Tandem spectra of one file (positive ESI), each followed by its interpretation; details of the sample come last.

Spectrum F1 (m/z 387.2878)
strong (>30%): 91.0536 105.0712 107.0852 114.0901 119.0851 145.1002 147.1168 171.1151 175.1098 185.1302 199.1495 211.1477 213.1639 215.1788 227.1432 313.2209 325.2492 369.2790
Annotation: Losses from the precursor: H2O to 369.2790. Composition C25H39O3+; not identified further. Observed at 361 s.

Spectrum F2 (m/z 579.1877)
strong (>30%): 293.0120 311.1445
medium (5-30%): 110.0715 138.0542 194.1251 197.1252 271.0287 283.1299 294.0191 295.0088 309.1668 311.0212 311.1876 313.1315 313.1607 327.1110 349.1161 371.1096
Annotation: No annotation. Observed at 161 s.

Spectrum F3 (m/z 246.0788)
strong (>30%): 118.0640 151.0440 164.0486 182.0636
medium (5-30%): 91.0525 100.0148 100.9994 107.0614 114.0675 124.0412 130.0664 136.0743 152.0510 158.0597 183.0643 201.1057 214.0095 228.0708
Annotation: Losses from the precursor: CH2O2 + H2O to 182.0636. Ranked ion formulas (unconfirmed): C10H16NO4S+ (score 0.33, explains 47%). Observed at 60 s.

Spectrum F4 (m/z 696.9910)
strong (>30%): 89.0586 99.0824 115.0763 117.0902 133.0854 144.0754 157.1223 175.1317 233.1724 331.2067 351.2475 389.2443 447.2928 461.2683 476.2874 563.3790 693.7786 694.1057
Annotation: Low-mass fragments fit 115.0763 C6H11O2+, 89.0586 C4H9O2+. Observed at 538 s.

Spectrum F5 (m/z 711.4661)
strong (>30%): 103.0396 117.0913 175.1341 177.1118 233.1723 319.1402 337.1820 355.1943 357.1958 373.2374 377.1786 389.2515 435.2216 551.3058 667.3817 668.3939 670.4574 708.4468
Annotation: Low-mass fragments fit 103.0396 C4H7O3+. Observed at 472 s.

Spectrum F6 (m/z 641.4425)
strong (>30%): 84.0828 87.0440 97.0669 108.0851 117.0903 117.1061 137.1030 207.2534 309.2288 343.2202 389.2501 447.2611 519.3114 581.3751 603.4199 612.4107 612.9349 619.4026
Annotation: Low-mass fragments fit 87.0440 C4H7O2+. Observed at 491 s.

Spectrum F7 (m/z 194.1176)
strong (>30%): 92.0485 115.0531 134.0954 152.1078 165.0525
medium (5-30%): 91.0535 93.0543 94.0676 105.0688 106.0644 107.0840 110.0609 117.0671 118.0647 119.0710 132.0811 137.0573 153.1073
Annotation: Losses from the precursor: C2H2O to 152.1078. Likely fusaric acid methyl ester, CCCCc1ccc(C(=O)OC)nc1 (C11H15NO2, [M+H]+). Class: Pyridines and derivatives. Observed at 294 s.
Structure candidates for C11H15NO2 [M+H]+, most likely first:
  fusaric acid methyl ester, CCCCc1ccc(C(=O)OC)nc1, p=0.74
  other, p=0.26

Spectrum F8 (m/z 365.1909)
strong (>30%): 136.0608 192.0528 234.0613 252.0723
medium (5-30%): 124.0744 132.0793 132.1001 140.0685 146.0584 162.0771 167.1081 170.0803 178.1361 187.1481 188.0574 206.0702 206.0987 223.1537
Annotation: Unknown. Observed at 47 s.

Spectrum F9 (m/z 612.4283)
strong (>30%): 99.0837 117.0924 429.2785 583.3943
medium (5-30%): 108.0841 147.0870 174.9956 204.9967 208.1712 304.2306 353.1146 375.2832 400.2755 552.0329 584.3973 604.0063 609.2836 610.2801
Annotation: Losses from the precursor: C2H4 to 584.3973. Observed at 478 s.

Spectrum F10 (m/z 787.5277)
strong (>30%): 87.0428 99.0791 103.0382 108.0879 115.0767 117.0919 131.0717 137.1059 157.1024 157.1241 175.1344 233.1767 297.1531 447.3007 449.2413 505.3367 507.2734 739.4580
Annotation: Low-mass fragments fit 117.0919 C6H13O2+, 103.0382 C4H7O3+. Observed at 506 s.

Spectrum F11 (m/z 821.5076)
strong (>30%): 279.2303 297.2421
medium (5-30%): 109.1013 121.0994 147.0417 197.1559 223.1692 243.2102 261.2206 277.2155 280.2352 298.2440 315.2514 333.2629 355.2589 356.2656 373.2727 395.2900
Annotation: Low-mass fragments fit 109.1013 C8H13+. Observed at 282 s.

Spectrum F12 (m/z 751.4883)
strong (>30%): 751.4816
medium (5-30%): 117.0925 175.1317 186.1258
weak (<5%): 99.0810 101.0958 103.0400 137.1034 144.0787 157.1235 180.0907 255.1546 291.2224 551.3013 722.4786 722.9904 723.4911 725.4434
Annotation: Losses from the precursor: CO to 723.4911. Low-mass fragments fit 99.0810 C6H11O+. Observed at 483 s.

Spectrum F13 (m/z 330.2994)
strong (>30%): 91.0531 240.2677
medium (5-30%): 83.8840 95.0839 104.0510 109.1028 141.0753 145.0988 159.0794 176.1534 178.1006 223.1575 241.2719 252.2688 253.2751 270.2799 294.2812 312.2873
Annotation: Losses from the precursor: C2H4O2 to 270.2799. Observed at 416 s.

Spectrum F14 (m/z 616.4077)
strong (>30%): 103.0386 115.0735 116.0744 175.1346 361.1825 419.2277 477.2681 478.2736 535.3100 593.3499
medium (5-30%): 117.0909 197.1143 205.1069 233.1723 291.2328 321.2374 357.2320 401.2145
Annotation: Low-mass fragments fit 103.0386 C4H7O3+. Observed at 462 s.

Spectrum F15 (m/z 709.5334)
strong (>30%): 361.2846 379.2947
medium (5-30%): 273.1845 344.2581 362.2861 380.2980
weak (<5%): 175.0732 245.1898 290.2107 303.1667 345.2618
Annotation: Ranked ion formulas (unconfirmed): C40H73N2O8+ (score 0.17, explains 94%). Observed at 295 s.

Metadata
Organism: Mus musculus
MS platform: maXis
Treatment: drinking water only (control)
Material: feces
Time: day after treatment: d15
Method: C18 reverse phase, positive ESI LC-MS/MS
Treatment stage: Post-treatment
